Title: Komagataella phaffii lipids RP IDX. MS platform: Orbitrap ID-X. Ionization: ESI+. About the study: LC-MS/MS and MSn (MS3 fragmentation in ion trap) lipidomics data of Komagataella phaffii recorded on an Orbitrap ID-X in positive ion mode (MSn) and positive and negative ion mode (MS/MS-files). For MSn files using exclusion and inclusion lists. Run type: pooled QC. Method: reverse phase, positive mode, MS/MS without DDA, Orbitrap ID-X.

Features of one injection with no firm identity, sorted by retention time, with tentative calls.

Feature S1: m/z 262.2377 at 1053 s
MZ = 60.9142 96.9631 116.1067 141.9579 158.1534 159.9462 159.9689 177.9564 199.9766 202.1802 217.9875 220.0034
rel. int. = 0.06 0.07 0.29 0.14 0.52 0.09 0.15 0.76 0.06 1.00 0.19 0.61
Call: Ion C14H32NO3+, likely [M+H]+ of C14H31NO3; structure open. Some main peaks are unassigned, so the spectrum may be mixed.

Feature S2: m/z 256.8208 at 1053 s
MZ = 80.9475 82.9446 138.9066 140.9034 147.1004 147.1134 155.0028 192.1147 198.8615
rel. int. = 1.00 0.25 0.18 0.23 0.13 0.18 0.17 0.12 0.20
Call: Likely inorganic or metal-containing ion.

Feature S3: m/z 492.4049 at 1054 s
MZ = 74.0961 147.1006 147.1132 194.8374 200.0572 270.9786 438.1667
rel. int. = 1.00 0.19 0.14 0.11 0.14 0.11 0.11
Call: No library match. Formula candidates: C30H54NO4+ (35% of fragment height). Fragments with one fitting formula: 74.0961 C4H12N+.

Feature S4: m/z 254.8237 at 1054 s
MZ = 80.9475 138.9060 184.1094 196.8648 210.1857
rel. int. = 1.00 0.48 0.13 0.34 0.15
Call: Reads as salt cluster ion (Cl4Na5+).

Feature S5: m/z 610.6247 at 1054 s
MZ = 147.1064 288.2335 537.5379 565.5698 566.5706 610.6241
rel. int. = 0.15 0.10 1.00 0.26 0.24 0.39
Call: Likely inorganic or metal-containing ion.

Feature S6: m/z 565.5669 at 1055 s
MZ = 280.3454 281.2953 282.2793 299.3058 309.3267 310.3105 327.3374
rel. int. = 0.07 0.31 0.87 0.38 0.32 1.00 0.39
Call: Likely N-[2-(hexadecanoylamino)ethyl]octadecanamide, CCCCCCCCCCCCCCCCCC(=O)NCCNC(=O)CCCCCCCCCCCCCCC or a close isomer (C36H72N2O2, [M+H]+). Likely class: Fatty Acyls.
Fragment ions: 281.2953 C18H37N2+; 282.2793 C18H36NO+; 299.3058 C18H39N2O+; 309.3267 C20H41N2+; 310.3105 C20H40NO+
Chance of each structure for C36H72N2O2 [M+H]+: N-[2-(hexadecanoylamino)ethyl]octadecanamide, CCCCCCCCCCCCCCCCCC(=O)NCCNC(=O)CCCCCCCCCCCCCCC: 73%; other: 27%

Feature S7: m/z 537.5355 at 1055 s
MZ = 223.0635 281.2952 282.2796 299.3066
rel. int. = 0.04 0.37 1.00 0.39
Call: The ion is C34H69N2O2+.

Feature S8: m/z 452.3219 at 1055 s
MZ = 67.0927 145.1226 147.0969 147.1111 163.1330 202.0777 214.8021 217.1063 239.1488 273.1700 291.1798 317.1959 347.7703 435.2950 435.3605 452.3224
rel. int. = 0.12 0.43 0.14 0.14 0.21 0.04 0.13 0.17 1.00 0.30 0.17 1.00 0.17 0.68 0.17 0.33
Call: Tentatively Bis[2-(2-butoxyethoxy)ethyl] hexandioate, CCCCOCCOCCOC(=O)CCCCC(=O)OCCOCCOCCCC (C22H42O8, [M+NH4]+).
Fragment ions: 145.1226 C8H17O2+; 163.1330 C8H19O3+; 217.1063 C10H17O5+; 239.1488 C10H23O6+; 291.1798 C14H27O6+; 435.2950 C22H43O8+ (loss of NH3); 452.3224 precursor
Chance of each structure for C22H42O8 [M+NH4]+: Bis[2-(2-butoxyethoxy)ethyl] hexandioate, CCCCOCCOCCOC(=O)CCCCC(=O)OCCOCCOCCCC: 61%; bis[2-[2-(2-methylpropoxy)ethoxy]ethyl] hexanedioate, CC(C)COCCOCCOC(=O)CCCCC(=O)OCCOCCOCC(C)C: 5%; bis[2-(2-butoxyethoxy)ethyl] 2-propylpropanedioate, CCCCOCCOCCOC(=O)C(CCC)C(=O)OCCOCCOCCCC: 4%; other: 30%

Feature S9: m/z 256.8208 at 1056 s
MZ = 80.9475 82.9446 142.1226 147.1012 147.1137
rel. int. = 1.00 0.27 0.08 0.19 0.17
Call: Likely inorganic or metal-containing ion. This scan alone may not settle the call.

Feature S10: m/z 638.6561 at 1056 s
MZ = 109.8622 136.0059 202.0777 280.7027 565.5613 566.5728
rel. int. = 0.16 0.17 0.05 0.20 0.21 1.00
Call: Likely inorganic or metal-containing ion.

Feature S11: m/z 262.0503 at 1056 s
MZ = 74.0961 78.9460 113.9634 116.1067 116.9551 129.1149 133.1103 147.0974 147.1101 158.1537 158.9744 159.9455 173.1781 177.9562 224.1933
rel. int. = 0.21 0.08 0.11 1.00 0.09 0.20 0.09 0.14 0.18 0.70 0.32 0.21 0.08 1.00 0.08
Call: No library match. Formula: undetermined.

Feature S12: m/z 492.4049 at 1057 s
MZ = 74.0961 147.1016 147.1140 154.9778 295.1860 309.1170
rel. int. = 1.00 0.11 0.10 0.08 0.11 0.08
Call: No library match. Formula candidates: C30H54NO4+ (55% of fragment height). If right, neutral C30H53NO4, [M+H]+. Under C30H54NO4+: main product ions: 147.1016 C7H15O3+, 74.0961 C4H12N+.

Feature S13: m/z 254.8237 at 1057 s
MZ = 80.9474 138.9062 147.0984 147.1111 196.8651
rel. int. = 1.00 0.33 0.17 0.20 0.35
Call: Reads as salt cluster ion (Cl4Na5+).

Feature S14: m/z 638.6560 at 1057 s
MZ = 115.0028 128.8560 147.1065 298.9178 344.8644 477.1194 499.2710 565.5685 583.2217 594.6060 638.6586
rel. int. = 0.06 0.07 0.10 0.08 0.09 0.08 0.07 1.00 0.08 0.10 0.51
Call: Likely inorganic or metal-containing ion.

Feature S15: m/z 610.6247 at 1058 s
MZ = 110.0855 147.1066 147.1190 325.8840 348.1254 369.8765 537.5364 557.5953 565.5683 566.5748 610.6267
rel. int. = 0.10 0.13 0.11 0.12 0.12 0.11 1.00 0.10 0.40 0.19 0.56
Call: Likely inorganic or metal-containing ion.

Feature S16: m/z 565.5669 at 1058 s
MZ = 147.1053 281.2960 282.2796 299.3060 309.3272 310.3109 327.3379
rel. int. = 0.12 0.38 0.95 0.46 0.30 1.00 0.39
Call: The ion is C36H73N2O2+.
